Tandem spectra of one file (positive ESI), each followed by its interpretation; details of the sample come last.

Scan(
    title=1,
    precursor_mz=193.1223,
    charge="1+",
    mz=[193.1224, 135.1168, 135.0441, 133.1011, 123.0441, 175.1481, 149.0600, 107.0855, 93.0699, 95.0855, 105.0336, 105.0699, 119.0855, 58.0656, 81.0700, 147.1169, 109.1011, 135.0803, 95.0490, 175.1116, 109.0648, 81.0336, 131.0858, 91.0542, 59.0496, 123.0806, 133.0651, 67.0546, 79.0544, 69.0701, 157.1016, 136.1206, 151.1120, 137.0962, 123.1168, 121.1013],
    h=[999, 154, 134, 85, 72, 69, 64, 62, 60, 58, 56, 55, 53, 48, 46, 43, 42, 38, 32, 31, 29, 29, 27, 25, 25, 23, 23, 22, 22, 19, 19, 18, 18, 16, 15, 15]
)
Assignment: Ion C12H17O2+, likely [M+H]+ of C12H16O2; structure open. (p = 0.80). Observed at 4.0 min.
Peak assignments: 59.0496: C3H7O+ (loss of C9H10O); 67.0546: C5H7+ (loss of C7H10O2); 69.0701: C5H9+ (loss of C7H8O2); 79.0544: C6H7+ (loss of C6H10O2); 81.0336: C5H5O+ (loss of C7H12O); 81.0700: C6H9+ (loss of C6H8O2); 91.0542: C7H7+ (loss of C5H10O2); 93.0699: C7H9+ (loss of C5H8O2); 95.0490: C6H7O+ (loss of C6H10O); 95.0855: C7H11+ (loss of C5H6O2); 105.0336: C7H5O+ (loss of C5H12O); 105.0699: C8H9+ (loss of C4H8O2); 107.0855: C8H11+ (loss of C4H6O2); 109.0648: C7H9O+ (loss of C5H8O); 109.1011: C8H13+ (loss of C4H4O2); 119.0855: C9H11+ (loss of C3H6O2); 123.0441: C7H7O2+ (loss of C5H10); 123.1168: C9H15+ (loss of C3H2O2); 131.0858: C10H11+ (loss of C2H6O2); 133.0651: C9H9O+ (loss of C3H8O); 133.1011: C10H13+ (loss of C2H4O2); 135.0441: C8H7O2+ (loss of C4H10); 135.1168: C10H15+ (loss of C2H2O2); 137.0962: C9H13O+ (loss of C3H4O); 147.1169: C11H15+ (loss of CH2O2); 149.0600: C9H9O2+ (loss of C3H8); 151.1120: C10H15O+ (loss of C2H2O); 157.1016: C12H13+ (loss of 2 H2O); 175.1116: C12H15O+ (loss of H2O); 193.1224: precursor

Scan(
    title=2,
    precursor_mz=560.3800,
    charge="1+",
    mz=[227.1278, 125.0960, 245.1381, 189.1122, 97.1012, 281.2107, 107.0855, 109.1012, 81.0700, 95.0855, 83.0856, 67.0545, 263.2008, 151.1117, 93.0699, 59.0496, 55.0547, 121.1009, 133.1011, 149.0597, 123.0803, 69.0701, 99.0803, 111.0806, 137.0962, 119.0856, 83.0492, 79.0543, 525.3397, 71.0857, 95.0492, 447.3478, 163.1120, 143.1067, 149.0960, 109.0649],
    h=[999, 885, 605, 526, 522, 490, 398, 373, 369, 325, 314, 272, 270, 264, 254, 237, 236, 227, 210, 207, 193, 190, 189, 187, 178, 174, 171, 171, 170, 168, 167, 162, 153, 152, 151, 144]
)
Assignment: Ion formula probably C29H54NO9+. A better scan would help confirm this. (p = 0.68). Observed at 4.0 min.
Peak assignments: 55.0547: C4H7+; 59.0496: C3H7O+; 67.0545: C5H7+; 69.0701: C5H9+; 71.0857: C5H11+; 79.0543: C6H7+; 81.0700: C6H9+; 83.0492: C5H7O+; 83.0856: C6H11+; 93.0699: C7H9+; 95.0492: C6H7O+; 95.0855: C7H11+; 97.1012: C7H13+; 99.0803: C6H11O+; 107.0855: C8H11+; 109.0649: C7H9O+; 109.1012: C8H13+; 111.0806: C7H11O+; 119.0856: C9H11+; 133.1011: C10H13+; 137.0962: C9H13O+; 143.1067: C8H15O2+; 149.0597: C9H9O2+; 149.0960: C10H13O+; 151.1117: C10H15O+; 163.1120: C11H15O+; 189.1122: C9H17O4+; 227.1278: C12H19O4+; 245.1381: C12H21O5+; 263.2008: C17H27O2+; 281.2107: C17H29O3+; 447.3478: C28H47O4+ (loss of CH7NO5); 525.3397: C29H49O8+ (loss of H2O + NH3)

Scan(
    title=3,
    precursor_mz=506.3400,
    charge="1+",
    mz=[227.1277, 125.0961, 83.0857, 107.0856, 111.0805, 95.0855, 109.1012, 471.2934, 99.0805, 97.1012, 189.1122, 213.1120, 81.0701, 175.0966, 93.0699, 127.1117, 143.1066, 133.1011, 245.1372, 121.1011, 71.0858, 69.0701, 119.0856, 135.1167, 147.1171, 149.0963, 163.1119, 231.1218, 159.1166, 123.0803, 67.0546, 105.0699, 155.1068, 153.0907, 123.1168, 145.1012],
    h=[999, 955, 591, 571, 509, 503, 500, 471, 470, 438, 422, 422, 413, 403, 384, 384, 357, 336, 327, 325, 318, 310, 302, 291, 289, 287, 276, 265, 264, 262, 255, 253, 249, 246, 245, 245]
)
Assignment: By mass alone: 159.1166 C12H15+, 147.1171 C11H15+, 145.1012 C11H13+, 135.1167 C10H15+, 133.1011 C10H13+, 123.1168 C9H15+, 119.0856 C9H11+, 109.1012 C8H13+, 107.0856 C8H11+, 105.0699 C8H9+, 97.1012 C7H13+, 95.0855 C7H11+, 93.0699 C7H9+, 83.0857 C6H11+, 81.0701 C6H9+, 71.0858 C5H11+, 69.0701 C5H9+, 67.0546 C5H7+. Observed at 4.0 min.

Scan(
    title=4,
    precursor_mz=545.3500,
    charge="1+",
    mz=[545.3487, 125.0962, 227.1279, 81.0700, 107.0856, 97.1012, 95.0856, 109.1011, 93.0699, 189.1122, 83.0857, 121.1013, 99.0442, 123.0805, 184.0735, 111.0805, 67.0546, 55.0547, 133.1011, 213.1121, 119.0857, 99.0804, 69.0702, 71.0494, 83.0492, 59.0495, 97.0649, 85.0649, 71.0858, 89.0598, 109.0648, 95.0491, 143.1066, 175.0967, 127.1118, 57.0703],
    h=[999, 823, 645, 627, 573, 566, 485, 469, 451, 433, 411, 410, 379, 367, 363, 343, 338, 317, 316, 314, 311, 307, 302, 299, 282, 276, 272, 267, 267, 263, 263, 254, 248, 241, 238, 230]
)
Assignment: By mass alone: 133.1011 C10H13+, 119.0857 C9H11+, 109.1011 C8H13+, 107.0856 C8H11+, 97.1012 C7H13+, 95.0856 C7H11+, 93.0699 C7H9+, 89.0598 C4H9O2+, 83.0857 C6H11+, 81.0700 C6H9+, 71.0858 C5H11+, 69.0702 C5H9+, 67.0546 C5H7+, 59.0495 C3H7O+, 57.0703 C4H9+, 55.0547 C4H7+. Often a marker: 89.0598 (polyethylene glycol unit); isomers are possible. Candidate ion formulas, none certain: C29H53O7S+ 0.21; C32H49O7+ 0.09. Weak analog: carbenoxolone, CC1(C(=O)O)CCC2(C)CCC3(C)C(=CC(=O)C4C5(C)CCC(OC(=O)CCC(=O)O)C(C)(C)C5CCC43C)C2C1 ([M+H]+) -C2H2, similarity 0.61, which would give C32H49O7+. Observed at 4.0 min.

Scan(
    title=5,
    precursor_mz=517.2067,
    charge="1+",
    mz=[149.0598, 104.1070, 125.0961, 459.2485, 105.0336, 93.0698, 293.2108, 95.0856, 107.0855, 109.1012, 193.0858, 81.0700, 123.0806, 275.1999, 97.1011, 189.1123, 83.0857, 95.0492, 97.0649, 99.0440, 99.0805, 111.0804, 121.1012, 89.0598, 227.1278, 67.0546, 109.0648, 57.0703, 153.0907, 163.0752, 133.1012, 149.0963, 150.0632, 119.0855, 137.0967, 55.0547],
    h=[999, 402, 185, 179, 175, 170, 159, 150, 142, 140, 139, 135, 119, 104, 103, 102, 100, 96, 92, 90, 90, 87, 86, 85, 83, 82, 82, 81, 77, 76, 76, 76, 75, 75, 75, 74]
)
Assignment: Ion formula probably C27H33O10+. (p = 0.64). Observed at 4.0 min.
Candidates for C27H32O10 [M+H]+, with the chance of each: O=C(CCCC(=O)OCCOCCOC(=O)c1ccccc1)OCCOCCOC(=O)c1ccccc1 (in silico): 11%; not listed: 89%
Peak assignments: 55.0547: C4H7+; 57.0703: C4H9+; 67.0546: C5H7+; 81.0700: C6H9+; 83.0857: C6H11+; 89.0598: C4H9O2+; 93.0698: C7H9+; 95.0492: C6H7O+; 95.0856: C7H11+; 97.0649: C6H9O+; 97.1011: C7H13+; 99.0440: C5H7O2+; 99.0805: C6H11O+; 105.0336: C7H5O+; 107.0855: C8H11+; 109.0648: C7H9O+; 109.1012: C8H13+; 111.0804: C7H11O+; 119.0855: C9H11+; 133.1012: C10H13+; 137.0967: C9H13O+; 149.0598: C9H9O2+; 149.0963: C10H13O+; 153.0907: C9H13O2+; 163.0752: C10H11O2+; 189.1123: C9H17O4+; 193.0858: C11H13O3+; 227.1278: C12H19O4+; 275.1999: C18H27O2+

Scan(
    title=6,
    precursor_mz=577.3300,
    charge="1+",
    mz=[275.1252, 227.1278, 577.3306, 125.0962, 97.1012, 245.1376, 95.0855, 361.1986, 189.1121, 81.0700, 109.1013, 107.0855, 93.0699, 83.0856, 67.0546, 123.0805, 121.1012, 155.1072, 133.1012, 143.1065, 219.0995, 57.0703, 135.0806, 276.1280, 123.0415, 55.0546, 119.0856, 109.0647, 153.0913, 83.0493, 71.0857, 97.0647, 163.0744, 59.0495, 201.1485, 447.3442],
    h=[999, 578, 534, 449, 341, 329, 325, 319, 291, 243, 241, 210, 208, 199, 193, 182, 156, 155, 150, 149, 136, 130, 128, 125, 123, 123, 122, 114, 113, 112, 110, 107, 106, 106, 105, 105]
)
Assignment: Ion formula probably C30H50NaO9+. A better scan would help confirm this. (p = 0.60). Observed at 4.0 min.
Peak assignments: 55.0546: C4H7+; 57.0703: C4H9+; 59.0495: C3H7O+; 67.0546: C5H7+; 71.0857: C5H11+; 81.0700: C6H9+; 83.0493: C5H7O+; 83.0856: C6H11+; 93.0699: C7H9+; 95.0855: C7H11+; 97.0647: C6H9O+; 97.1012: C7H13+; 107.0855: C8H11+; 109.0647: C7H9O+; 109.1013: C8H13+; 119.0856: C9H11+; 123.0415: C5H8NaO2+; 133.1012: C10H13+; 143.1065: C8H15O2+; 153.0913: C9H13O2+; 155.1072: C9H15O2+; 163.0744: C10H11O2+; 189.1121: C9H17O4+; 201.1485: C11H21O3+; 219.0995: C11H16NaO3+; 227.1278: C12H19O4+; 275.1252: C14H20NaO4+; 577.3306: precursor

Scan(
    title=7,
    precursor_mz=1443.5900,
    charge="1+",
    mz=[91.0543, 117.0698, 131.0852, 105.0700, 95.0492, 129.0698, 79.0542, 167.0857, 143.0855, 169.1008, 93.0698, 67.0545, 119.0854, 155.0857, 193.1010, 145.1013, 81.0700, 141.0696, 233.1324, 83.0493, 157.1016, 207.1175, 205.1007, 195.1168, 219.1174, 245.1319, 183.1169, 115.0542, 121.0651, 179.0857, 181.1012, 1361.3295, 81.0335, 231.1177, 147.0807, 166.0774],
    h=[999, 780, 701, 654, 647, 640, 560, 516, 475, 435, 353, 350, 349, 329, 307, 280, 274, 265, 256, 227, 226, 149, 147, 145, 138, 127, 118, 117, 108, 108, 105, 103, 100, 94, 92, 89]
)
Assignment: By mass alone: 169.1008 C13H13+, 157.1016 C12H13+, 155.0857 C12H11+, 145.1013 C11H13+, 143.0855 C11H11+, 141.0696 C11H9+, 131.0852 C10H11+, 129.0698 C10H9+, 119.0854 C9H11+, 117.0698 C9H9+, 115.0542 C9H7+, 105.0700 C8H9+, 93.0698 C7H9+, 91.0543 C7H7+, 81.0700 C6H9+, 79.0542 C6H7+, 67.0545 C5H7+. Often a marker: 91.0543 (benzyl or tropylium); isomers are possible. Observed at 4.0 min.

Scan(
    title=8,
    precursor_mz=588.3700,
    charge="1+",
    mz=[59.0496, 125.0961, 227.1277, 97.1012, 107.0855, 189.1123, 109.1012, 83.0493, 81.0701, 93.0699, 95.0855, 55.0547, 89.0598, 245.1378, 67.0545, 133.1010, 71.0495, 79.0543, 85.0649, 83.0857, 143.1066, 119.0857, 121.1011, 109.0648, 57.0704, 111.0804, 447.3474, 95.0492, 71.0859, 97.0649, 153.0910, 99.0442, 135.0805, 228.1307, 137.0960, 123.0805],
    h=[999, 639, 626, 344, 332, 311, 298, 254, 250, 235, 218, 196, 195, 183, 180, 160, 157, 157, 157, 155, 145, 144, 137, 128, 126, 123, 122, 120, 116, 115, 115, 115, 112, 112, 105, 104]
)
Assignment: Ion C30H54NO10+, likely [M+NH4]+ of C30H50O10; structure open. (p = 0.86). Observed at 4.0 min.
Peak assignments: 55.0547: C4H7+; 57.0704: C4H9+; 59.0496: C3H7O+; 67.0545: C5H7+; 71.0495: C4H7O+; 71.0859: C5H11+; 79.0543: C6H7+; 81.0701: C6H9+; 83.0493: C5H7O+; 83.0857: C6H11+; 85.0649: C5H9O+; 89.0598: C4H9O2+; 93.0699: C7H9+; 95.0492: C6H7O+; 95.0855: C7H11+; 97.0649: C6H9O+; 97.1012: C7H13+; 99.0442: C5H7O2+; 107.0855: C8H11+; 109.0648: C7H9O+; 109.1012: C8H13+; 111.0804: C7H11O+; 119.0857: C9H11+; 133.1010: C10H13+; 137.0960: C9H13O+; 143.1066: C8H15O2+; 153.0910: C9H13O2+; 189.1123: C9H17O4+; 227.1277: C12H19O4+; 245.1378: C12H21O5+; 447.3474: C28H47O4+ (loss of C2H7NO6)

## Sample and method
Sample origin: Homo sapiens
Mass spectrometer: Q Exactive
Extract: ethanol-water (9:1)
Material: oral cavity swab
Method: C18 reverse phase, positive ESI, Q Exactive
Time: day 2
Accession: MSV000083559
